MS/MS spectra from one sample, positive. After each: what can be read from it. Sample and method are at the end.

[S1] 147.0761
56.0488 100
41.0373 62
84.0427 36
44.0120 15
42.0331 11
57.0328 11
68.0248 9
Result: Likely Glutamine, NC(=O)CCC(N)C(=O)O (C5H10N2O3, [M+H]+). RT 30 s.
Candidates for C5H10N2O3 [M+H]+, with the chance of each: 0.87 Glutamine, NC(=O)CCC(N)C(=O)O; 0.13 something else
Assigned peaks: m/z 41.0373 C3H5+; m/z 42.0331 C2H4N+; m/z 44.0120 CH2NO+; m/z 56.0488 C3H6N+; m/z 57.0328 C3H5O+

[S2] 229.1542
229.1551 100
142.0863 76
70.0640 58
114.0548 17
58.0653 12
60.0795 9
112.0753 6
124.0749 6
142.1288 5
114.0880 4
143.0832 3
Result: [M]+ of C11H21N2O3; best candidate, uncertain: Tmap, CC(C(=O)N1CCCC1C(=O)[O-])[N+](C)(C)C. RT 31 s.
Candidates for C11H20N2O3 [M]+, with the chance of each: 0.69 Tmap, CC(C(=O)N1CCCC1C(=O)[O-])[N+](C)(C)C; 0.31 something else
Assigned peaks: m/z 58.0653 C3H8N+; m/z 60.0795 C3H10N+; m/z 70.0640 C4H8N+; m/z 112.0753 C6H10NO+; m/z 114.0548 C5H8NO2+; m/z 124.0749 C7H10NO+; m/z 142.0863 C7H12NO2+; m/z 229.1551 C11H21N2O3+ precursor

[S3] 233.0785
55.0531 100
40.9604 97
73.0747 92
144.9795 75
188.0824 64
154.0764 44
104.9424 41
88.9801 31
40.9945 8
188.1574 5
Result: Low-mass fragments fit 73.0747 C3H9N2+, 55.0531 C4H7+. RT 36 s.

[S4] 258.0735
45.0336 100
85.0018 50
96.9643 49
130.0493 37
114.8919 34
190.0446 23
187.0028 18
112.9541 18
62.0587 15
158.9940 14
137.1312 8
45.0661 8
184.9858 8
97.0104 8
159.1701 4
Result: The ion is C9H17KNO5+. Another ion of the same compound would help confirm this. RT 39 s.

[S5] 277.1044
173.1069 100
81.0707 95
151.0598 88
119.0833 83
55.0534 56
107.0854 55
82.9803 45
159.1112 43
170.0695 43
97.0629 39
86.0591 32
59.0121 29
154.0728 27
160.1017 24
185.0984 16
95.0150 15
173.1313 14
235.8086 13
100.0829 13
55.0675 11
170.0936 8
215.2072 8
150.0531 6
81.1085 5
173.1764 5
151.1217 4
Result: Low-mass fragments fit 107.0854 C8H11+, 86.0591 C4H8NO+, 81.0707 C6H9+, 59.0121 C2H3O2+, 55.0534 C4H7+. Formula candidates: C11H21N2O2S2+, score 0.17. RT 41 s.

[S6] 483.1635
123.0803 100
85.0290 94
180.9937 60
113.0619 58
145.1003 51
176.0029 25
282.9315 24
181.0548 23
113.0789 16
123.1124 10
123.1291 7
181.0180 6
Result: C21H32KO10+; most likely C21H32O10 as [M+K]+. No structure assigned. Another ion of the same compound would help confirm this. RT 42 s.
Assigned peaks: m/z 85.0290 C4H5O2+; m/z 123.0803 C8H11O+; m/z 145.1003 C11H13+

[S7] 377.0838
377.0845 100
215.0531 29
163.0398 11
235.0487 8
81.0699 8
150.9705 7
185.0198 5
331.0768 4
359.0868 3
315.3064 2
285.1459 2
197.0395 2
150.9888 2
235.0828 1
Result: [M+Na]+ of C16H18O9; a weak lead is Chlorogenic Acid, O=C(C=Cc1ccc(O)c(O)c1)OC1CC(O)(C(=O)O)CC(O)C1O or something close to it. RT 68 s.
Candidates for C16H18O9 [M+Na]+, with the chance of each: 0.15 Chlorogenic Acid, O=C(C=Cc1ccc(O)c(O)c1)OC1CC(O)(C(=O)O)CC(O)C1O; 0.05 O=C(C=Cc1ccc(O)c(O)c1)OC1CC(O)CC(O)(C(=O)O)C1O; 0.04 O=C(C=Cc1ccc(O)c(O)c1)OC1CC(O)C(C(=O)O)C(O)C1O; 0.03 O=C(C=Cc1ccc(O)c(O)c1)OC1CC(O)C(O)C(C(=O)O)C1O; 0.03 O=C(C=Cc1ccc(O)c(O)c1)OC1CC(O)C(O)CC1(O)C(=O)O; 0.70 something else
Assigned peaks: m/z 81.0699 C6H9+; m/z 185.0198 C9H6NaO3+; m/z 331.0768 C15H16NaO7+; m/z 377.0845 C16H18NaO9+ precursor

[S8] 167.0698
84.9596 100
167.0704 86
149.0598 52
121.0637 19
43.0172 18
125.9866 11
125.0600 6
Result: The ion is C9H11O3+. RT 74 s.

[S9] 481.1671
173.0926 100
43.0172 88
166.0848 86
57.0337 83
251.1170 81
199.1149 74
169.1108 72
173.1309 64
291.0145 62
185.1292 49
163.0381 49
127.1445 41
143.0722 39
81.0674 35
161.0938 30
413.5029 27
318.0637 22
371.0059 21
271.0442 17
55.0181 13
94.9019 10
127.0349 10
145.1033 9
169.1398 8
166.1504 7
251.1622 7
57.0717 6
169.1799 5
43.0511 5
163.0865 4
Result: Low-mass fragments fit 57.0337 C3H5O+, 55.0181 C3H3O+, 43.0172 C2H3O+. RT 79 s.

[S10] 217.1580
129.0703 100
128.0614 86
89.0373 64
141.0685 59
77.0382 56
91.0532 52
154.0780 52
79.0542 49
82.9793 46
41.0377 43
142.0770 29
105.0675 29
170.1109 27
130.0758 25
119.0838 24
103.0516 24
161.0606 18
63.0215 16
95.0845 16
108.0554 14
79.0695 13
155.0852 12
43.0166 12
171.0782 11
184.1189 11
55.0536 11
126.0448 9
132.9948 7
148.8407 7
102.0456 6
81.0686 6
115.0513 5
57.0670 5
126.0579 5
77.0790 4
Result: Ion formula probably C15H21O+. RT 81 s.
Assigned peaks: m/z 41.0377 C3H5+; m/z 43.0166 C2H3O+; m/z 55.0536 C4H7+; m/z 77.0382 C6H5+; m/z 79.0542 C6H7+; m/z 81.0686 C6H9+; m/z 89.0373 C7H5+; m/z 91.0532 C7H7+; m/z 95.0845 C7H11+; m/z 128.0614 C10H8+•; m/z 129.0703 C10H9+; m/z 142.0770 C11H10+•; m/z 155.0852 C12H11+

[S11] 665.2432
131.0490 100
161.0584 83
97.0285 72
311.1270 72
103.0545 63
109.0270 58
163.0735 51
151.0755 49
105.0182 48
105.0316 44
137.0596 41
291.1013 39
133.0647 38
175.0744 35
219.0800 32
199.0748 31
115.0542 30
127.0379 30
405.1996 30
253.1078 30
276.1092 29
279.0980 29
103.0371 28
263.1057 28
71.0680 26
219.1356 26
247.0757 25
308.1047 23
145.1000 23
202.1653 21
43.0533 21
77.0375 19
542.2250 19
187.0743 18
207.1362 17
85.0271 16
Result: Low-mass fragments fit 115.0542 C9H7+, 105.0182 C3H5O4+, 103.0545 C8H7+, 43.0533 C3H7+. RT 84 s.

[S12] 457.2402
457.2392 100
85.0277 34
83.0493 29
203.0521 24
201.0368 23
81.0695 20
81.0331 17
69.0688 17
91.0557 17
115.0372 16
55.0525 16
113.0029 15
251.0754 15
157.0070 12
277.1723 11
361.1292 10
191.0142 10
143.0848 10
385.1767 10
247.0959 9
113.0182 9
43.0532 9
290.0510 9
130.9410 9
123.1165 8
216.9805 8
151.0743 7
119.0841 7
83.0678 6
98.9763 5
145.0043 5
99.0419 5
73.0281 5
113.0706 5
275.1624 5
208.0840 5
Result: Low-mass fragments fit 143.0848 C11H11+, 123.1165 C9H15+, 113.0706 C5H9N2O+, 85.0277 C4H5O2+, 81.0695 C6H9+, 73.0281 C3H5O2+, 69.0688 C5H9+, 43.0532 C3H7+. RT 85 s.

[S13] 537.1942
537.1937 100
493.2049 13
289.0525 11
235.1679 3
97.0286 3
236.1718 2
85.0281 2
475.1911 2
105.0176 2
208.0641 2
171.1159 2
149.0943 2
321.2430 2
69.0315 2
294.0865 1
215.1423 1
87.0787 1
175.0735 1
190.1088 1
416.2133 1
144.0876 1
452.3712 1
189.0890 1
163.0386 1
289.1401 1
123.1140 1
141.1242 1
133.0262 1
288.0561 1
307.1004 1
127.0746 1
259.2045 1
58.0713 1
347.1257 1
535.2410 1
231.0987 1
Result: Ion formula probably C24H34NaO12+. RT 88 s.
Assigned peaks: m/z 69.0315 C2H6NaO+; m/z 85.0281 C4H5O2+; m/z 97.0286 C5H5O2+; m/z 105.0176 C3H5O4+; m/z 127.0746 C7H11O2+; m/z 133.0262 C6H6NaO2+; m/z 149.0943 C8H14NaO+; m/z 163.0386 C9H7O3+; m/z 171.1159 C13H15+; m/z 175.0735 C9H12NaO2+; m/z 189.0890 C10H14NaO2+; m/z 215.1423 C15H19O+; m/z 231.0987 C12H16NaO3+; m/z 259.2045 C18H27O+; m/z 289.1401 C15H22NaO4+; m/z 321.2430 C20H33O3+; m/z 347.1257 C22H19O4+; m/z 475.1911 C23H32NaO9+; m/z 493.2049 C23H34NaO10+; m/z 537.1937 C24H34NaO12+ precursor

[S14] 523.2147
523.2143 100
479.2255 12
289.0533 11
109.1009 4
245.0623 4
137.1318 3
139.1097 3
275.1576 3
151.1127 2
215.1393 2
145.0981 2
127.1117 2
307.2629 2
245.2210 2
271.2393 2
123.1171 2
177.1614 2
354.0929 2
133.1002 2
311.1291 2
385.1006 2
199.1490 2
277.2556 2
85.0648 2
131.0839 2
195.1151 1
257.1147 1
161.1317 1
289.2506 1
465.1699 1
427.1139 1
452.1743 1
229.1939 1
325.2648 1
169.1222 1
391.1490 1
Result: Ion formula probably C24H36NaO11+. RT 89 s.
Assigned peaks: m/z 85.0648 C5H9O+; m/z 109.1009 C8H13+; m/z 123.1171 C9H15+; m/z 127.1117 C8H15O+; m/z 133.1002 C10H13+; m/z 137.1318 C10H17+; m/z 139.1097 C7H16NaO+; m/z 161.1317 C12H17+; m/z 169.1222 C10H17O2+; m/z 199.1490 C15H19+; m/z 215.1393 C13H20NaO+; m/z 229.1939 C17H25+; m/z 245.0623 C8H14NaO7+; m/z 307.2629 C20H35O2+; m/z 465.1699 C21H30NaO10+; m/z 479.2255 C23H36NaO9+; m/z 523.2143 C24H36NaO11+ precursor

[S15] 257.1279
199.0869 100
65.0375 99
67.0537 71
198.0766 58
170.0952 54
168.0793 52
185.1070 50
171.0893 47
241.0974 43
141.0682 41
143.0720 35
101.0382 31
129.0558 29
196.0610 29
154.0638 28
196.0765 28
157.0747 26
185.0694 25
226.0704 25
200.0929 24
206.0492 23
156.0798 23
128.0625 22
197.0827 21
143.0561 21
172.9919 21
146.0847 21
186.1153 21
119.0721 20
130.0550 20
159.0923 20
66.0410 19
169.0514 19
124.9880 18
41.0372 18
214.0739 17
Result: Ion formula probably C15H17N2O2+. RT 103 s.
Assigned peaks: m/z 65.0375 C5H5+; m/z 67.0537 C5H7+; m/z 101.0382 C8H5+; m/z 119.0721 C8H9N+•; m/z 128.0625 C10H8+•; m/z 129.0558 C9H7N+•; m/z 143.0720 C10H9N+•; m/z 154.0638 C11H8N+; m/z 156.0798 C11H10N+; m/z 157.0747 C10H9N2+; m/z 159.0923 C10H11N2+; m/z 168.0793 C12H10N+; m/z 169.0514 C11H7NO+•; m/z 170.0952 C12H12N+; m/z 185.0694 C11H9N2O+; m/z 185.1070 C12H13N2+; m/z 186.1153 C12H14N2+•; m/z 196.0765 C13H10NO+; m/z 197.0827 C13H11NO+•; m/z 199.0869 C12H11N2O+; m/z 214.0739 C12H10N2O2+•; m/z 241.0974 C14H13N2O2+

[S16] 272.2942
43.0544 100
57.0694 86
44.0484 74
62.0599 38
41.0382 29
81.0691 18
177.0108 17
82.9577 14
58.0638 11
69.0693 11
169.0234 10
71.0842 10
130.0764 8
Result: C17H38NO+; most likely C17H37NO as [M+H]+. No structure assigned. RT 105 s.
Candidates for C17H37NO [M+H]+, with the chance of each: 0.10 CCCCCCCCCCCCCC(C)NCCO (in silico); 0.90 something else
Assigned peaks: m/z 41.0382 C3H5+; m/z 43.0544 C3H7+; m/z 44.0484 C2H6N+; m/z 57.0694 C4H9+; m/z 58.0638 C3H8N+; m/z 62.0599 C2H8NO+; m/z 69.0693 C5H9+; m/z 71.0842 C5H11+; m/z 81.0691 C6H9+

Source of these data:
Organism: Thapsia garganica
Preparation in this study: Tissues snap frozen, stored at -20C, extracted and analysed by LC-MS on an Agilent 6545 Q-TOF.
Dataset: Thapsia Chemical Defense
